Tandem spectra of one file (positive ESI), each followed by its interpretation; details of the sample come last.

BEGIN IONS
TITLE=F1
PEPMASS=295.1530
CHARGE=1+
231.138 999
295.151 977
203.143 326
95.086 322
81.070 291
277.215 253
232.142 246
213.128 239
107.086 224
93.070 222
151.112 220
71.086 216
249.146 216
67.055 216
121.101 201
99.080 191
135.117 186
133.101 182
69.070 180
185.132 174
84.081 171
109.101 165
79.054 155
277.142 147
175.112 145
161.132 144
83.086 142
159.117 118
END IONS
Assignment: Precursor loses H2O to 277.142, CH2O2 + H2O to 231.138. By mass alone: 161.132 C12H17+, 159.117 C12H15+, 135.117 C10H15+, 109.101 C8H13+, 107.086 C8H11+, 95.086 C7H11+, 93.070 C7H9+, 84.081 C5H10N+, 83.086 C6H11+, 81.070 C6H9+, 79.054 C6H7+, 71.086 C5H11+, 69.070 C5H9+, 67.055 C5H7+. Often a marker: 84.081 (lysine or pipecolate immonium); isomers are possible. Formula: undetermined. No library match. tR 3.0 min.

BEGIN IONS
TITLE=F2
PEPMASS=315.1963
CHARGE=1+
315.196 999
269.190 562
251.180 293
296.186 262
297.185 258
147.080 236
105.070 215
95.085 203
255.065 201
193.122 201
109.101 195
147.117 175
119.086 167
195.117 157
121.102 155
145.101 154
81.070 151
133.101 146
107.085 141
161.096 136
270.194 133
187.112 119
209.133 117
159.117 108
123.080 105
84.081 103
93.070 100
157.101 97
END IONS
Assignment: Precursor loses H2O to 297.185, CH2O2 to 269.190, CH2O2 + H2O to 251.180. By mass alone: 159.117 C12H15+, 157.101 C12H13+, 147.117 C11H15+, 145.101 C11H13+, 119.086 C9H11+, 109.101 C8H13+, 107.085 C8H11+, 105.070 C8H9+, 95.085 C7H11+, 93.070 C7H9+, 84.081 C5H10N+, 81.070 C6H9+. Often a marker: 84.081 (lysine or pipecolate immonium); isomers are possible. Formula: undetermined. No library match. tR 3.2 min.

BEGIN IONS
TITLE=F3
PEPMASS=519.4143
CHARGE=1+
519.415 999 precursor
448.342 331 C27H46NO4+ loss of C4H9N
104.107 324 C5H14NO+
449.345 130
335.219 111
146.982 63
86.097 57 C5H12N+
72.081 35 C4H10N+
105.110 32
112.112 31 C7H14N+
84.081 30 C5H10N+
110.071 30
119.086 29 C9H11+
159.117 29 C12H15+
70.065 28 C4H8N+
171.117 25 C13H15+
107.085 24 C8H11+
173.132 23 C13H17+
145.101 23 C11H13+
157.101 22 C12H13+
140.068 22
336.222 21
81.070 21 C6H9+
180.102 21 C10H14NO2+
197.133 20 C15H17+
109.101 20 C8H13+
121.101 20
369.242 19
END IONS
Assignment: Best ion formula, uncertain: C31H55N2O4+. This ion alone may not settle the call. tR 3.2 min.

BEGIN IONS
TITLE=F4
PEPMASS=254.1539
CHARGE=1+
254.154 999 precursor
239.130 300 C16H17NO+•
240.133 55
81.070 41 C6H9+
95.085 38 C7H11+
219.139 37
191.143 30
109.101 30 C8H13+
105.070 27 C8H9+
84.081 27 C5H10N+
93.070 26 C7H9+
123.117 25 C9H15+
121.101 25
69.070 20 C5H9+
83.086 20 C6H11+
237.148 20
133.101 19
99.081 18 C6H11O+
67.054 18 C5H7+
123.080 12 C8H11O+
173.133 12
109.065 11
135.117 11
119.085 11
231.061 11
159.117 11
71.086 11
201.127 11
END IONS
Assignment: Best ion formula, uncertain: C17H20NO+. tR 3.2 min.

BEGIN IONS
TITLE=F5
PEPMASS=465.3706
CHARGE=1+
448.342 999 C27H46NO4+ loss of NH3
465.369 673 precursor
449.345 312
156.077 262
110.071 254
86.096 137 C5H12N+
120.081 122 C8H10N+
152.054 93
430.336 84
448.283 79
95.086 77 C7H11+
420.284 75
84.081 72 C5H10N+
70.065 71 C4H8N+
180.102 69 C10H14NO2+
81.070 68 C6H9+
104.071 67 C4H10NO2+
107.085 59 C8H11+
121.101 56
150.058 54
233.165 53 C14H21N2O+
412.321 53 C27H42NO2+ loss of 2 H2O + NH3
447.354 53
188.071 50 C11H10NO2+
402.274 47
58.066 45 C3H8N+
72.081 43 C4H10N+
116.070 41 C5H10NO2+
END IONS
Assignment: Best ion formula, uncertain: C27H49N2O4+. tR 3.0 min.

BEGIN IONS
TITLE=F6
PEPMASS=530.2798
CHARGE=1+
396.290 999 C23H40O5+•
414.300 955
62.060 796 C2H8NO+
450.322 772 C26H44NO5+ loss of SO3
335.237 697 C24H31O+
432.311 468 C26H42NO4+ loss of H2O4S
415.303 300
144.102 280 C7H14NO2+
397.292 273
317.226 250 C24H29+
126.022 231 C2H8NO3S+
451.325 225
336.241 197
209.133 186 C16H17+
227.143 181 C16H19O+
353.248 168 C24H33O2+
433.312 150
496.271 108
337.253 105 C24H33O+
235.148 97 C18H19+
199.148 88 C15H19+
253.158 83 C18H21O+
478.264 79
318.230 68
211.148 65 C16H19+
95.086 63 C7H11+
60.045 62 C2H6NO+
121.101 57
END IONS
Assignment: Best ion formula, uncertain: C26H44NO8S+. Likely class: Steroids and steroid derivatives. tR 3.3 min.

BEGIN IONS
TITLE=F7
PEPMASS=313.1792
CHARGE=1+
296.258 999
267.174 890 C19H23O+ loss of CH2O2
95.086 564 C7H11+
253.086 510
81.070 469 C6H9+
211.112 374 C15H15O+
283.135 309 C18H19O3+ loss of C2H6
67.055 271 C5H7+
107.086 244 C8H11+
109.101 230 C8H13+
93.070 220 C7H9+
268.177 218
83.086 206 C6H11+
121.101 190
69.070 185 C5H9+
278.246 183
135.117 181 C10H15+
133.101 163
119.086 159 C9H11+
254.088 140
277.216 138
145.101 137 C11H13+
105.070 132 C8H9+
211.075 120 C14H11O2+
147.117 116 C11H15+
268.096 114
55.055 112 C4H7+
91.054 112 C7H7+
END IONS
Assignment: Ion formula C20H25O3+; adduct and structure open. tR 3.3 min.

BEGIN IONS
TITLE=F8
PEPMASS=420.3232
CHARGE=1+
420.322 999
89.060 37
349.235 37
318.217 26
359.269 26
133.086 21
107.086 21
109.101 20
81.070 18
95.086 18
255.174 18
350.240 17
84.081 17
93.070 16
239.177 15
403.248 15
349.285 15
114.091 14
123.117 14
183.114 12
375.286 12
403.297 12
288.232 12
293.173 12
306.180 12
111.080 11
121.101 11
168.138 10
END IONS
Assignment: Precursor loses NH3 to 403.297. By mass alone: 123.117 C9H15+, 109.101 C8H13+, 107.086 C8H11+, 95.086 C7H11+, 93.070 C7H9+, 89.060 C4H9O2+, 84.081 C5H10N+, 81.070 C6H9+. Often a marker: 89.060 (polyethylene glycol unit), 84.081 (lysine or pipecolate immonium); isomers are possible. Formula: undetermined. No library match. tR 3.1 min.

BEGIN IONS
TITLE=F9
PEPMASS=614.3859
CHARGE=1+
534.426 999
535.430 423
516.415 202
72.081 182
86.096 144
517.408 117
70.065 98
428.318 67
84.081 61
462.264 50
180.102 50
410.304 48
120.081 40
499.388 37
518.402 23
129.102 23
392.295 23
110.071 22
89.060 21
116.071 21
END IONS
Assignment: By mass alone: 86.096 C5H12N+, 84.081 C5H10N+, 72.081 C4H10N+, 70.065 C4H8N+. Formula: undetermined. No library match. tR 3.0 min.

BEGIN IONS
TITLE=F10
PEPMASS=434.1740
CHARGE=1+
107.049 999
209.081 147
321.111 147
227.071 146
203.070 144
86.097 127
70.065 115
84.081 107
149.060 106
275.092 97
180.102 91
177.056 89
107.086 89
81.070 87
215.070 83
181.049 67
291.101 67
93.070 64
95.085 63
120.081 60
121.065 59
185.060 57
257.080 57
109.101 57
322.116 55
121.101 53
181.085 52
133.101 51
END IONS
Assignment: By mass alone: 120.081 C8H10N+, 109.101 C8H13+, 107.086 C8H11+, 95.085 C7H11+, 93.070 C7H9+, 86.097 C5H12N+, 84.081 C5H10N+, 81.070 C6H9+, 70.065 C4H8N+. Ranked ion formulas (unconfirmed): C21H28N3O5S+ (100% of fragment height). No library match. tR 3.0 min.

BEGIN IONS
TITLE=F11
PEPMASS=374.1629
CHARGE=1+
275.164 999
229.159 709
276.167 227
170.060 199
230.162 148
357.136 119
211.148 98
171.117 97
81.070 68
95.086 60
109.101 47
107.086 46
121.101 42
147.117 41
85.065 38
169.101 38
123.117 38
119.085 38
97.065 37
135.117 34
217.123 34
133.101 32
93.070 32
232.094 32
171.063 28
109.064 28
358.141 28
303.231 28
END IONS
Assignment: Precursor loses NH3 to 357.136. By mass alone: 171.117 C13H15+, 95.086 C7H11+, 81.070 C6H9+. Formula: undetermined. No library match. tR 3.0 min.

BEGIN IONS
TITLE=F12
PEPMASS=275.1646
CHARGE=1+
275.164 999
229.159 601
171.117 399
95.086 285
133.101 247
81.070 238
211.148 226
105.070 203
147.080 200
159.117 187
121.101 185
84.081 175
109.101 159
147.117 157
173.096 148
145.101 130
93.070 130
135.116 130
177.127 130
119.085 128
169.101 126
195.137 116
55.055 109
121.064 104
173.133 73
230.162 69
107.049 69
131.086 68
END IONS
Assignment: Precursor loses CH2O2 to 229.159, CH2O2 + H2O to 211.148. By mass alone: 173.133 C13H17+, 171.117 C13H15+, 169.101 C13H13+, 159.117 C12H15+, 147.117 C11H15+, 145.101 C11H13+, 135.116 C10H15+, 131.086 C10H11+, 119.085 C9H11+, 109.101 C8H13+, 105.070 C8H9+, 95.086 C7H11+, 93.070 C7H9+, 84.081 C5H10N+, 81.070 C6H9+, 55.055 C4H7+. Often a marker: 84.081 (lysine or pipecolate immonium); isomers are possible. Formula: undetermined. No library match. tR 3.1 min.

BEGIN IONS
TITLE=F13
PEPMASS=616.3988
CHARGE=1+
518.431 999 C31H56N3O3+ loss of H2O4S
536.442 899 C31H58N3O4+ loss of SO3
519.433 433
537.445 353
72.081 195 C4H10N+
501.406 124 C28H57N2O3S+
394.311 77 C19H44N3O3S+
412.321 70
430.331 57 C27H44NO3+
500.421 52 C28H58N3O2S+
502.408 48
483.396 39
429.347 30
447.359 29
616.401 29 precursor
112.076 28
395.313 27
520.421 27
465.370 25
413.324 24
448.344 20
END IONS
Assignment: C31H58N3O7S+; most likely C31H57N3O7S as [M+H]+. No structure assigned. Likely class: Steroids and steroid derivatives. tR 3.1 min.
Candidates for C31H57N3O7S [M+H]+, with the chance of each: 0.07 CC(CCC(=O)NCCCCNCCCN)C1CCC2C3C(O)CC4CC(OS(=O)(=O)O)CCC4(C)C3CC(O)C12C (in silico); 0.07 CC(CCC(=O)NCCCNCCCCN)C1CCC2C3C(O)CC4CC(OS(=O)(=O)O)CCC4(C)C3CC(O)C12C (in silico); 0.86 something else

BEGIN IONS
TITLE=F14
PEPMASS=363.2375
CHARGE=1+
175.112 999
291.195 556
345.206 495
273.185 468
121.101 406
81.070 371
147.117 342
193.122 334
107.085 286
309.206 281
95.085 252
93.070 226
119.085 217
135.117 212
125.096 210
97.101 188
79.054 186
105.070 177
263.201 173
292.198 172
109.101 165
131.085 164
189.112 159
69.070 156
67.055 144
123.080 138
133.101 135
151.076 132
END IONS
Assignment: Precursor loses 3 H2O to 309.206. By mass alone: 147.117 C11H15+, 135.117 C10H15+, 131.085 C10H11+, 119.085 C9H11+, 109.101 C8H13+, 107.085 C8H11+, 105.070 C8H9+, 97.101 C7H13+, 95.085 C7H11+, 93.070 C7H9+, 81.070 C6H9+, 79.054 C6H7+, 69.070 C5H9+, 67.055 C5H7+. Ranked ion formulas (unconfirmed): C19H31N4O3+ (96% of fragment height). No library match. tR 3.1 min.

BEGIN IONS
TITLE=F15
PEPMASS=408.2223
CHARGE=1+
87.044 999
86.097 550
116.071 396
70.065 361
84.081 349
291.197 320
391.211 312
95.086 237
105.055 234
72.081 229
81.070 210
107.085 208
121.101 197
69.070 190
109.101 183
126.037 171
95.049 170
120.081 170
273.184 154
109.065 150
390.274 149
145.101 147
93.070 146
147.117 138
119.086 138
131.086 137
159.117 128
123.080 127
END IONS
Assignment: By mass alone: 159.117 C12H15+, 147.117 C11H15+, 145.101 C11H13+, 131.086 C10H11+, 120.081 C8H10N+, 119.086 C9H11+, 116.071 C5H10NO2+, 109.101 C8H13+, 107.085 C8H11+, 105.055 C4H9O3+, 95.086 C7H11+, 93.070 C7H9+, 87.044 C4H7O2+, 86.097 C5H12N+, 84.081 C5H10N+, 81.070 C6H9+, 72.081 C4H10N+, 70.065 C4H8N+, 69.070 C5H9+. Often a marker: 120.081 (phenylalanine immonium), 86.097 (leucine or isoleucine immonium), 84.081 (lysine or pipecolate immonium); isomers are possible. Ranked ion formulas (unconfirmed): C22H34NO4S+ (95% of fragment height). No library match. tR 2.9 min.

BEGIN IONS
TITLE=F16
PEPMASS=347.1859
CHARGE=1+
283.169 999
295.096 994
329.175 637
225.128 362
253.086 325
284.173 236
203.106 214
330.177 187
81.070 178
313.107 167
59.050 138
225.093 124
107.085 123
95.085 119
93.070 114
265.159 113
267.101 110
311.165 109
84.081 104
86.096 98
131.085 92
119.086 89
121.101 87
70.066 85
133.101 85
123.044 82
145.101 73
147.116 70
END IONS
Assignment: Precursor loses H2O to 329.175, 2 H2O to 311.165, CH2O2 + H2O to 283.169. By mass alone: 147.116 C11H15+, 145.101 C11H13+, 131.085 C10H11+, 119.086 C9H11+, 107.085 C8H11+, 95.085 C7H11+, 93.070 C7H9+, 86.096 C5H12N+, 84.081 C5H10N+, 81.070 C6H9+, 70.066 C4H8N+, 59.050 C3H7O+. Formula: undetermined. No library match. tR 2.8 min.

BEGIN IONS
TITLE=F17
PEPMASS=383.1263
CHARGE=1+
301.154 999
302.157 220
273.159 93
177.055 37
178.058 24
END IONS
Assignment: Ranked ion formulas (unconfirmed): C17H23N2O6S+ (76% of fragment height). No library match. tR 3.2 min.

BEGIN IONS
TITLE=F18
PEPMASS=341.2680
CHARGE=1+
111.080 999 C7H11O+
217.071 451
85.065 261 C5H9O+
81.070 171 C6H9+
95.085 139 C7H11+
109.101 130 C8H13+
121.101 128
123.117 100 C9H15+
305.246 95 C20H33O2+ loss of 2 H2O
107.086 89 C8H11+
93.070 79 C7H9+
112.084 78
70.065 70
69.070 67 C5H9+
84.081 65
265.086 62
135.117 61 C10H15+
137.060 59 C8H9O2+
67.055 58 C5H7+
86.097 58
105.070 55 C8H9+
218.075 55
149.133 54 C11H17+
97.065 52 C6H9O+
159.117 51 C12H15+
153.091 49 C9H13O2+
147.116 48 C11H15+
139.112 48 C9H15O+
END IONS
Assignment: C20H37O4+; most likely C20H36O4 as [M+H]+. No structure assigned. tR 3.1 min.

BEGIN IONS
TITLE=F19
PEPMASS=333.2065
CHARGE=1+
130.065 999
315.195 394 C20H27O3+ loss of H2O
269.190 307 C19H25O+ loss of CH2O2 + H2O
219.138 234 C14H19O2+
333.205 204 precursor
255.159 184 C14H23O4+ loss of C6H6
173.132 182 C13H17+
95.085 166 C7H11+
287.199 158 C19H27O2+ loss of CH2O2
251.179 157 C19H23+ loss of CH6O4
237.148 155 C14H21O3+ loss of C6H8O
147.117 145 C11H15+
147.080 138 C10H11O+
107.086 136 C8H11+
109.101 129 C8H13+
201.127 127 C14H17O+
81.070 126 C6H9+
119.085 125 C9H11+
121.101 124
159.117 123 C12H15+
93.070 117 C7H9+
191.143 112 C13H19O+
145.101 111 C11H13+
133.101 107
316.198 105
135.081 100 C9H11O+
121.065 97 C8H9O+
149.133 92 C11H17+
END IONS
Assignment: C20H29O4+; most likely C20H28O4 as [M+H]+. No structure assigned. tR 3.2 min.

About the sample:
Species: Mus musculus
Instrument: Q Exactive
Study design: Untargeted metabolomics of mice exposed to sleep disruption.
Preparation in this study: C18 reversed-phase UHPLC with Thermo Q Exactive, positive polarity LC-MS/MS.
Treatment: sleep disruption (group not specified)
Method: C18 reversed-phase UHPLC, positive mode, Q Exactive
Strain: C57BL/6N
Study: ONR MouseStudy
Tags: Sleep disruption
